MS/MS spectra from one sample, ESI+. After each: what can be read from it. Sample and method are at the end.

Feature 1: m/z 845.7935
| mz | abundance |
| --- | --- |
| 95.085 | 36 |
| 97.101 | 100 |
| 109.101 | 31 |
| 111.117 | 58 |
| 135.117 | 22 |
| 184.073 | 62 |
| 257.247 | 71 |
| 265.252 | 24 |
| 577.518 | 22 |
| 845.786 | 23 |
Low-mass fragments fit 111.117 C8H15+, 97.101 C7H13+, 95.085 C7H11+. No formula scored well. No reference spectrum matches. It comes off at 72.3 min.

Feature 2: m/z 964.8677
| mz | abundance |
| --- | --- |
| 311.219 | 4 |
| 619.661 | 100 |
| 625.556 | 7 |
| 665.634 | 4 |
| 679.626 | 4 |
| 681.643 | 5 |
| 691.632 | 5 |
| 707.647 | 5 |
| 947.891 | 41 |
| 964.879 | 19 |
Best ion formula, uncertain: C63H114NO5+. This scan alone may not settle the call. (p = 0.78). It comes off at 72.6 min.

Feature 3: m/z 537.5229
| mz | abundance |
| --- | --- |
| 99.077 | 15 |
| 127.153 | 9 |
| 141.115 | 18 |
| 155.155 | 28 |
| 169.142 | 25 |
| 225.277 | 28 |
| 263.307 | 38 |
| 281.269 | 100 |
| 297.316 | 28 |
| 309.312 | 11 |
Low-mass fragments fit 155.155 C9H19N2+. No formula scored well. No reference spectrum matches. It comes off at 72.4 min.

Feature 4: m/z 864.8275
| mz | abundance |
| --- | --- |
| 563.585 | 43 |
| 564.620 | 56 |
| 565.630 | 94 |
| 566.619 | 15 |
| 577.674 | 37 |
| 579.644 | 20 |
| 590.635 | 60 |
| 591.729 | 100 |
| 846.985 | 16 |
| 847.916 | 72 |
Best ion formula, uncertain: C55H108NO5+. The selected precursor is its M+2 isotope peak. It comes off at 72.5 min.

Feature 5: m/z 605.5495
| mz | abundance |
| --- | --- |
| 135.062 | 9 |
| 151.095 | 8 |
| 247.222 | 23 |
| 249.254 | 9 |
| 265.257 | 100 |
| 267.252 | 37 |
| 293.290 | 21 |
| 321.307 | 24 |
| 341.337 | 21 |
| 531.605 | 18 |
Best ion formula, uncertain: C39H73O4+. It comes off at 72.5 min.

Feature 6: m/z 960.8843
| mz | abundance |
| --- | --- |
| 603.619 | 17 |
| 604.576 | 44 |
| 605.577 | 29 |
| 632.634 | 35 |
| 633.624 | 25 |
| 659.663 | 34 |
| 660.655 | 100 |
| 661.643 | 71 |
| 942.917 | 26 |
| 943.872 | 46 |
Composition C61H116NO6+; not identified further. The selected precursor is its M+2 isotope peak. It comes off at 72.5 min.

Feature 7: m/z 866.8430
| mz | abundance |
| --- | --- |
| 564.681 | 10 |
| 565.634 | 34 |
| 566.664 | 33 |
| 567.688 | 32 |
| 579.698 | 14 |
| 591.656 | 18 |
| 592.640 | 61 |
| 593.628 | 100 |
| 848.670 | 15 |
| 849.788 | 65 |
Best ion formula, uncertain: C55H110NO5+. The selected precursor is its M+2 isotope peak. It comes off at 72.9 min.

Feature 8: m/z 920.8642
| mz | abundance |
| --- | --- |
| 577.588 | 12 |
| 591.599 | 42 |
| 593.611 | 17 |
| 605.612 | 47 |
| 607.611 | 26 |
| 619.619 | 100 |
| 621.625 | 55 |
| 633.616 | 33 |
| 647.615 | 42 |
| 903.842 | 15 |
Best ion formula, uncertain: C58H114NO6+. It comes off at 72.8 min.

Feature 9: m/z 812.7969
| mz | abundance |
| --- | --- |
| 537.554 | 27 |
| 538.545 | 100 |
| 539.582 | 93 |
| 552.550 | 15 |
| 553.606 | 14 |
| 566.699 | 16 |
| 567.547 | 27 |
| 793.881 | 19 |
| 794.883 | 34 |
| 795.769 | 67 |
Neutral losses: NH3 to 795.769. Best ion formula, uncertain: C51H104NO5+. The selected precursor is its M+2 isotope peak. It comes off at 72.4 min.

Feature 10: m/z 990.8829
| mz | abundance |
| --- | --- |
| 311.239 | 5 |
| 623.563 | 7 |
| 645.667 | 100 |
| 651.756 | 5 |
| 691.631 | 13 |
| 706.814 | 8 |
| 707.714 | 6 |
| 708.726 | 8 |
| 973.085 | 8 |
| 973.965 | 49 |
Best ion formula, uncertain: C65H116NO5+. This scan alone may not settle the call. It comes off at 72.7 min.

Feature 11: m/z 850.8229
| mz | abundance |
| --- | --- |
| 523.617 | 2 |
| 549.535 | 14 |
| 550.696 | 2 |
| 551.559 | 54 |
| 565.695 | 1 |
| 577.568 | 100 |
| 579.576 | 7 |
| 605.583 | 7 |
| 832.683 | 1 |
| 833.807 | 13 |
Best ion formula, uncertain: C54H108NO5+. This scan alone may not settle the call. It comes off at 72.8 min.

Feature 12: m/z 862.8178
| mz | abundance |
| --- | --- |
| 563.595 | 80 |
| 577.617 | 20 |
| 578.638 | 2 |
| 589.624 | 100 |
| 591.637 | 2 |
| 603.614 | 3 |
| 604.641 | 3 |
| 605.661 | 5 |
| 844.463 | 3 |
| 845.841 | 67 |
Best ion formula, uncertain: C55H108NO5+. This scan alone may not settle the call. It comes off at 72.2 min.

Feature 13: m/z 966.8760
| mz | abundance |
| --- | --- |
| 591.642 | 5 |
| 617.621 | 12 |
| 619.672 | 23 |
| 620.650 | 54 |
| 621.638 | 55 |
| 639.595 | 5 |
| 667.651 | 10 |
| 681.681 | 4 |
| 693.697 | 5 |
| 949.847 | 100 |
Neutral losses: NH3 to 949.847. Best ion formula, uncertain: C63H114NO5+. The selected precursor is its M+2 isotope peak. It comes off at 72.7 min.

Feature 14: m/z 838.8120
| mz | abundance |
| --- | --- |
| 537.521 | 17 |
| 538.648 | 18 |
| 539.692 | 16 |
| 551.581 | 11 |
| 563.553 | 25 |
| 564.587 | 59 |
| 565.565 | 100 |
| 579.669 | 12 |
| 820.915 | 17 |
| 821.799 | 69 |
Best ion formula, uncertain: C53H106NO5+. The selected precursor is its M+2 isotope peak. It comes off at 72.3 min.

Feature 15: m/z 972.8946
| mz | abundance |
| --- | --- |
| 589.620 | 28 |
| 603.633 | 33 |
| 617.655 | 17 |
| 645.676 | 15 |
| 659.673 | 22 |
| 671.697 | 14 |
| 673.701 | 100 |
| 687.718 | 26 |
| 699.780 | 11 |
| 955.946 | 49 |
Best ion formula, uncertain: C62H118NO6+. It comes off at 72.8 min.

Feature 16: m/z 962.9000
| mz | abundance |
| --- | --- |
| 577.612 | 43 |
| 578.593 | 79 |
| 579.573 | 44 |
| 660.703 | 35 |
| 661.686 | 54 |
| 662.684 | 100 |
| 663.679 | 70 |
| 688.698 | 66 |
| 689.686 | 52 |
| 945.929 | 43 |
Best ion formula, uncertain: C61H118NO6+. The selected precursor is its M+2 isotope peak. It comes off at 73.0 min.

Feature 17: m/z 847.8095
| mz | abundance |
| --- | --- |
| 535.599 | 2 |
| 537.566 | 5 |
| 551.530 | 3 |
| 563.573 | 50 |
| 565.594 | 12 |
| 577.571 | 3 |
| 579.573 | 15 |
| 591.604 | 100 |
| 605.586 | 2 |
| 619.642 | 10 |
Best ion formula, uncertain: C55H107O5+. This scan alone may not settle the call. It comes off at 72.9 min.

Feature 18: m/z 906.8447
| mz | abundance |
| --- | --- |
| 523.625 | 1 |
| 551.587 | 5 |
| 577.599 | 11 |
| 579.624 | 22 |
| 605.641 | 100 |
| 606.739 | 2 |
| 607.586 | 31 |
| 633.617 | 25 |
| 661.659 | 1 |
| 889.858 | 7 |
Best ion formula, uncertain: C57H112NO6+. This scan alone may not settle the call. It comes off at 72.4 min.

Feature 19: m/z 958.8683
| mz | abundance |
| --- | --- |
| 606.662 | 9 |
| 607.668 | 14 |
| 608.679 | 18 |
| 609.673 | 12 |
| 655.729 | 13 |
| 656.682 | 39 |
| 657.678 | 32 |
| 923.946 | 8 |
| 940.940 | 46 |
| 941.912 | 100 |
Best ion formula, uncertain: C61H114NO6+. The selected precursor is its M+2 isotope peak. It comes off at 72.2 min.

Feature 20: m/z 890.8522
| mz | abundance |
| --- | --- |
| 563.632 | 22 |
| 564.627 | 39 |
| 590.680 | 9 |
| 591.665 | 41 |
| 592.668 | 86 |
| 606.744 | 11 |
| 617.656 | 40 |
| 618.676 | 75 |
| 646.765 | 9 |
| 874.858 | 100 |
Best ion formula, uncertain: C57H112NO5+. It comes off at 72.9 min.

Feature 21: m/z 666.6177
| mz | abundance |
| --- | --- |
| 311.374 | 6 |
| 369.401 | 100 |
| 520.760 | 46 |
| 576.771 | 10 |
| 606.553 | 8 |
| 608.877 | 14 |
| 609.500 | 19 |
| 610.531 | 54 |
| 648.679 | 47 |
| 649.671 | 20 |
Best ion formula, uncertain: C45H80NO2+. This scan alone may not settle the call. Much of the strong signal is not assigned to this ion. It comes off at 72.6 min.

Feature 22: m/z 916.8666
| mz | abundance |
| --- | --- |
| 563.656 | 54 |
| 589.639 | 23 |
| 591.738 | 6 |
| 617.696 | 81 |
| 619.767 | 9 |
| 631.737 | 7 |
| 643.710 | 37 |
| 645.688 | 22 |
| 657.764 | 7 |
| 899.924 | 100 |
Best ion formula, uncertain: C59H114NO5+. This scan alone may not settle the call. It comes off at 73.0 min.

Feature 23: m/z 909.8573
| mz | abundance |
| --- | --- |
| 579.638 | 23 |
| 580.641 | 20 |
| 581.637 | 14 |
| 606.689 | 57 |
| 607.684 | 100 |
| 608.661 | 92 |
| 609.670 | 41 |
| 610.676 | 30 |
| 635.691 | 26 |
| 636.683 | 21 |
Best ion formula, uncertain: C56H113N2O6+. This ion alone may not settle the call. It comes off at 72.5 min.

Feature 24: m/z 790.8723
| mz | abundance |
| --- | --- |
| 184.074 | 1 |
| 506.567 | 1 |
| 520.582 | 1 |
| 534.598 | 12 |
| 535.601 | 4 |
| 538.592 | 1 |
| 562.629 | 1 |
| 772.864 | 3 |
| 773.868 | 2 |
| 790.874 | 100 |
Neutral losses: H2O to 772.864. Fragment formulas: 772.864 C54H110N+, 562.629 C39H80N+, 538.592 C36H76NO+, 534.598 C37H76N+, 520.582 C36H74N+, 506.567 C35H72N+. Tentatively N,N-dioctadecyloctadecan-1-amine oxide, CCCCCCCCCCCCCCCCCC[N+]([O-])(CCCCCCCCCCCCCCCCCC)CCCCCCCCCCCCCCCCCC or a related isomer (C54H111NO, [M+H]+). (p = 0.60). It comes off at 72.6 min.
Candidates for C54H111NO [M+H]+, with the chance of each: N,N-dioctadecyloctadecan-1-amine oxide, CCCCCCCCCCCCCCCCCC[N+]([O-])(CCCCCCCCCCCCCCCCCC)CCCCCCCCCCCCCCCCCC (0.60) | not listed (0.40)

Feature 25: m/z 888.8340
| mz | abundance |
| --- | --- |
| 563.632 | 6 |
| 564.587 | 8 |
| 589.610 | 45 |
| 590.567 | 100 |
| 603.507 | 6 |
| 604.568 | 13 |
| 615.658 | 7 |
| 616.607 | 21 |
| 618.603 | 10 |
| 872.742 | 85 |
Best ion formula, uncertain: C57H110NO5+. This scan alone may not settle the call. It comes off at 72.4 min.

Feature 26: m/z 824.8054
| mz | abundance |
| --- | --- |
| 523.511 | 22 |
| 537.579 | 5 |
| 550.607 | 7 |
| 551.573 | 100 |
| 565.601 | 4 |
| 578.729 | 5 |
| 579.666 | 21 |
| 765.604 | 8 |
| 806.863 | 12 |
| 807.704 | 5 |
Best ion formula, uncertain: C52H106NO5+. This scan alone may not settle the call. It comes off at 72.7 min.

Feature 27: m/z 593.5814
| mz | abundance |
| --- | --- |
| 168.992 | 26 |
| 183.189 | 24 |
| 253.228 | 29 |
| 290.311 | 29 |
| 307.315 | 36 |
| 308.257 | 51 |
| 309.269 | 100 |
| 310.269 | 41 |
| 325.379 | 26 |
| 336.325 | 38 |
No formula scored well. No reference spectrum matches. It comes off at 72.9 min.

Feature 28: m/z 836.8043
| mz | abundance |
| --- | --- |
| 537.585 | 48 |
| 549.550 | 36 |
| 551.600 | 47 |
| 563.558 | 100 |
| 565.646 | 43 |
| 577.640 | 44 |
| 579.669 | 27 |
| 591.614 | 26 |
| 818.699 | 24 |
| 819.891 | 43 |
Best ion formula, uncertain: C53H106NO5+. It comes off at 72.8 min.

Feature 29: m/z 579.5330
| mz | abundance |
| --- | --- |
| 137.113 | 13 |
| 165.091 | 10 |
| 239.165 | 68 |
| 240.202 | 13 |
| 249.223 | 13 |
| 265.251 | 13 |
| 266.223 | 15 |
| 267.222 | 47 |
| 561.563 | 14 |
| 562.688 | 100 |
Composition C37H71O4+; not identified further. This scan alone may not settle the call. It comes off at 72.8 min.

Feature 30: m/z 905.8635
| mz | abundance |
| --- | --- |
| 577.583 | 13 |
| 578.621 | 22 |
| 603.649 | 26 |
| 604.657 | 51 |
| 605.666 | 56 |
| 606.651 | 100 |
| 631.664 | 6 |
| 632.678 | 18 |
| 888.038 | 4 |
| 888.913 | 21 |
Best ion formula, uncertain: C57H113N2O5+. This ion alone may not settle the call. It comes off at 73.0 min.

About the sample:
Sample origin: Homo sapiens
Acquired on: LTQ Orbitrap Velos
Treatment: MERS-CoV expressing RFP infection
Material: Calu-3 2B4 cells
Method: lipidomics, positive mode
Time: 0 hours
Dataset: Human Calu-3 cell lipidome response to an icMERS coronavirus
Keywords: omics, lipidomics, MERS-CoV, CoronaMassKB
